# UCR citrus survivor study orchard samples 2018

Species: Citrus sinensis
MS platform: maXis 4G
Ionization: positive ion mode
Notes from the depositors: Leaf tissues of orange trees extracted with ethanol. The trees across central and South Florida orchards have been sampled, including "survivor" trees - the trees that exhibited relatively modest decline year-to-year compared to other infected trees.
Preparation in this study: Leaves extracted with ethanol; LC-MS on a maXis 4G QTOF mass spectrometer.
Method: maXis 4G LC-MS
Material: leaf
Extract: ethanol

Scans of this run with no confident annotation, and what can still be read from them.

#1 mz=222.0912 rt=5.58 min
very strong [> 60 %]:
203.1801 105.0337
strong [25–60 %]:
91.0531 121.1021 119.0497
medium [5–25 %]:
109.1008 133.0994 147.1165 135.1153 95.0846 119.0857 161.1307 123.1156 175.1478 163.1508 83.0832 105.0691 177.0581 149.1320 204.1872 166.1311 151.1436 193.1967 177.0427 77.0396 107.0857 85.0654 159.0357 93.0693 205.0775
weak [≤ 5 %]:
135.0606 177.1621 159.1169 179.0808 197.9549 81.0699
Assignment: Composition C15H12NO+; not identified further. This scan alone may not settle the call.

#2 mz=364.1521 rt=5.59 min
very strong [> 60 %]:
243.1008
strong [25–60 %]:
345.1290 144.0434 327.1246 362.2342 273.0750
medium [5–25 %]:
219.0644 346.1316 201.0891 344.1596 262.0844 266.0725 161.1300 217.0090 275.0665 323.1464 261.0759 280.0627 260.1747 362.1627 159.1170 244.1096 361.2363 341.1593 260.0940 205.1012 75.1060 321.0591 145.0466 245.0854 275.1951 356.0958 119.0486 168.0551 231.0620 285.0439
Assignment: Best ion formula, uncertain: C20H23NNaO4+.

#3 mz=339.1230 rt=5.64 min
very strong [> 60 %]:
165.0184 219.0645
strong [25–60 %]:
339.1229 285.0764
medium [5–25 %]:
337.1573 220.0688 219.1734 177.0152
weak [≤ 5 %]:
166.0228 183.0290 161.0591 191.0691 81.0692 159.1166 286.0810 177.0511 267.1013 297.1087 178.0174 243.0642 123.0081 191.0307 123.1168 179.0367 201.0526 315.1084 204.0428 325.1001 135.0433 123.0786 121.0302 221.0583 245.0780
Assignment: Ion C20H19O5+, likely [M+H]+ of C20H18O5; structure open. Confidence 0.86.
Assigned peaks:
339.1229 C20H19O5+ precursor
285.0764 C16H13O5+ (loss of C4H6)
219.0645 C12H11O4+
191.0691 C11H11O3+
183.0290 C8H7O5+
165.0184 C8H5O4+
161.0591 C10H9O2+
81.0692 C6H9+
Possible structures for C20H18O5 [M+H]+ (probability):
C=C(C)C1Cc2c(cc(O)c3c2OC(c2ccc(O)cc2)CC3=O)O1: 0.20
CC1(C)C=Cc2c(cc(O)c3c2OC(c2ccc(O)cc2)CC3=O)O1: 0.09
CC1(C)C=Cc2c(cc3c(c2O)C(=O)CC(c2ccc(O)cc2)O3)O1: 0.05
something else: 0.66
